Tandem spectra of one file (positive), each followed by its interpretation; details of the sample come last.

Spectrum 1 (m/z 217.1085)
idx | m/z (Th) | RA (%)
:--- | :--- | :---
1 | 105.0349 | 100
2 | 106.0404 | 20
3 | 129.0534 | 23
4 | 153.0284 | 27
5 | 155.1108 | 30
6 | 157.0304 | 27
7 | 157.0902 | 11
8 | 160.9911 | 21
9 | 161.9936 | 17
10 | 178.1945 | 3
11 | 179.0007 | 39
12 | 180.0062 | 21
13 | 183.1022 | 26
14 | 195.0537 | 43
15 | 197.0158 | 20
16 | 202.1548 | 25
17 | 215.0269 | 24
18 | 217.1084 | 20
Best ion formula, uncertain: C10H17O5+. Another ion of the same compound would help confirm this. Much of the strong signal is not assigned to this ion. tR 2.5 min.

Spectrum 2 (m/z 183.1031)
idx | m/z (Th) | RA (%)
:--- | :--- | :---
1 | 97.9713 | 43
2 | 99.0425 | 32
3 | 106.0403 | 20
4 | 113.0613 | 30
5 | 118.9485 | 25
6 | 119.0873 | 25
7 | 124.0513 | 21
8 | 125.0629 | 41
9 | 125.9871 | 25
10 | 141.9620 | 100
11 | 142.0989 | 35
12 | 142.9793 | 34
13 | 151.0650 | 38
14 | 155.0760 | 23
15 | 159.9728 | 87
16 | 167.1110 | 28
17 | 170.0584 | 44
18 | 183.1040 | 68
Ion formula C10H15O3+; adduct and structure open. A better scan would help confirm this. Much of the strong signal is not assigned to this ion. tR 2.5 min.

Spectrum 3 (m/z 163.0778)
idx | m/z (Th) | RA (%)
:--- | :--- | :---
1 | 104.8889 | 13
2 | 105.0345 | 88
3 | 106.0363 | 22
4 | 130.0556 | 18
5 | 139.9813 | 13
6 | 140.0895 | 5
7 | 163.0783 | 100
Best ion formula, uncertain: C10H11O2+. A better scan would help confirm this. tR 2.5 min.
Assigned peaks: 105.0345: C7H5O+ (C3H6O lost); 163.0783: precursor
Candidates for C10H10O2 [M+H]+, with the chance of each: 9% 1-methoxy-3-methylidene-1H-2-benzofuran, C=C1OC(OC)c2ccccc21; 4% 1-(7-methoxycyclohepta-1,3,4,6-tetraen-1-yl)ethanone, COC1=CC=C=CC=C1C(C)=O; 4% Allyl benzoate, C=CCOC(=O)c1ccccc1; 83% something else

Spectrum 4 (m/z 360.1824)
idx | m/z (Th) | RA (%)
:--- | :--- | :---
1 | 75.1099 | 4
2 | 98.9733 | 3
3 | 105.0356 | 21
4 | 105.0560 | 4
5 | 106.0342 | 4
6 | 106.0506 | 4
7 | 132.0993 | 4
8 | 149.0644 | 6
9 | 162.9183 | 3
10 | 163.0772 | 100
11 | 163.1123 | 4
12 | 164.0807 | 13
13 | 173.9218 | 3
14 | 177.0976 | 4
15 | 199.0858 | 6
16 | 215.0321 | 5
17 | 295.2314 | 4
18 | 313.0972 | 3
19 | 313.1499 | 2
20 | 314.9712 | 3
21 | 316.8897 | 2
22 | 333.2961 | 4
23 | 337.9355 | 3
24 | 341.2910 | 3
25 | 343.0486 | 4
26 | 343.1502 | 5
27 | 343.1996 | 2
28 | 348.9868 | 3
Ion formula C20H26NO5+; adduct and structure open. A better scan would help confirm this. tR 2.6 min.
Assigned peaks: 105.0356: C7H5O+; 105.0560: C4H9O3+; 163.0772: C10H11O2+ (C10H15NO3 lost)

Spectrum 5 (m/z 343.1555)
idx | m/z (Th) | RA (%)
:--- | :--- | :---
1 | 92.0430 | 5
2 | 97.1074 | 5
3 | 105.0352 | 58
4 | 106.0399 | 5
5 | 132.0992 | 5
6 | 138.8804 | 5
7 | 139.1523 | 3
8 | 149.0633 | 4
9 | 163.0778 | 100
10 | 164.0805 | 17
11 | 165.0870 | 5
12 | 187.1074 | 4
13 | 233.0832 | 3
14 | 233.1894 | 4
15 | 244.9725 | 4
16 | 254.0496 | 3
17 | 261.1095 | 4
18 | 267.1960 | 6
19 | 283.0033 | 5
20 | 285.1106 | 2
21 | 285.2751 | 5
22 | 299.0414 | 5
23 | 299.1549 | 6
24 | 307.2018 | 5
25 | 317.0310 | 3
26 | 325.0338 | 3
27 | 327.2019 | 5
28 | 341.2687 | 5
Tentatively Di(propylene glycol) dibenzoate, CC(COCC(C)OC(=O)c1ccccc1)OC(=O)c1ccccc1 (C20H22O5, [M+H]+). A better scan would help confirm this. tR 2.6 min.
Assigned peaks: 105.0352: C7H5O+; 163.0778: C10H11O2+ (C10H12O3 lost)
Candidates for C20H22O5 [M+H]+, with the chance of each: 56% Di(propylene glycol) dibenzoate, CC(COCC(C)OC(=O)c1ccccc1)OC(=O)c1ccccc1; 7% 2-(2-benzoyloxypropoxy)propyl benzoate, CC(COC(=O)c1ccccc1)OCC(C)OC(=O)c1ccccc1; 6% 3-(3-benzoyloxypropoxy)propyl benzoate, O=C(OCCCOCCCOC(=O)c1ccccc1)c1ccccc1; 31% something else

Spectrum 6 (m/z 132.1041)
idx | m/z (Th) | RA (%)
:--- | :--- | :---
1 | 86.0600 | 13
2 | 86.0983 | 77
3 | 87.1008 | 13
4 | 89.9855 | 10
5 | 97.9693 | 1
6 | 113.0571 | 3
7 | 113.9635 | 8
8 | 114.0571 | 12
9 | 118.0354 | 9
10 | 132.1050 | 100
Losses from the precursor: CH2O2 to 86.0983. Low-mass fragments fit 86.0983 C5H12N+. Commonly read as 86.0983 (leucine or isoleucine immonium), though other structures fit. Formula candidates: C6H14NO2+ (score 0.24, explains 40%). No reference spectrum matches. tR 2.6 min.

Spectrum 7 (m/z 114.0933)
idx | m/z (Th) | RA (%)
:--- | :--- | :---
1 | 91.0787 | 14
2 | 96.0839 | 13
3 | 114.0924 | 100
Ion formula C6H12NO+; adduct and structure open. A better scan would help confirm this. tR 2.8 min.

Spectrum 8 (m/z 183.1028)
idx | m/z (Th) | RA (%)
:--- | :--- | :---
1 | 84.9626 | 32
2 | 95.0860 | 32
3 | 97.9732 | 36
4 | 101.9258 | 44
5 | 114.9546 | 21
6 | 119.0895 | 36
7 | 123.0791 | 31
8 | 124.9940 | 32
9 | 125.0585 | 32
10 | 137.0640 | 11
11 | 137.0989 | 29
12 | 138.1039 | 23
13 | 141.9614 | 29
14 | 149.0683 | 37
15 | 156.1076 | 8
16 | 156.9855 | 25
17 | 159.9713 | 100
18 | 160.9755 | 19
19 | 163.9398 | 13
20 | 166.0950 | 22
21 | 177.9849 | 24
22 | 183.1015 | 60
Best ion formula, uncertain: C10H15O3+. Much of the strong signal is not assigned to this ion. tR 2.8 min.

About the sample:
Species: Homo sapiens
Acquired on: maXis
Preparation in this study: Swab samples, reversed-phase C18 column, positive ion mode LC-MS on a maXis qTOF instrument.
This injection: method: C18 column, positive mode, maXis; material: swab, eye
Project: Surferbiome Morocco
